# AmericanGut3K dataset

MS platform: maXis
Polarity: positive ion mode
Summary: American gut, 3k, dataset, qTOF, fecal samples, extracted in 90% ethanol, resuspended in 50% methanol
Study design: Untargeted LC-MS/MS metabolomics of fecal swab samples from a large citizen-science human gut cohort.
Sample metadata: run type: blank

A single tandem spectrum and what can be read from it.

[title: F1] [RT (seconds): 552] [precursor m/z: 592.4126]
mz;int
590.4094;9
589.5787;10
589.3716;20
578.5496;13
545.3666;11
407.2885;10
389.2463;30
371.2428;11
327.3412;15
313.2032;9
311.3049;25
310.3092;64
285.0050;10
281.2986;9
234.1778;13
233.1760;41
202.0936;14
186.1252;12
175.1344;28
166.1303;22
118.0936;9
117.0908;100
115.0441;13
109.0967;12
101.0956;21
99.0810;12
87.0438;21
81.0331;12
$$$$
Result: Fragments with one fitting formula: 99.0810 C6H11O+, 87.0438 C4H7O2+. No confident formula. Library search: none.
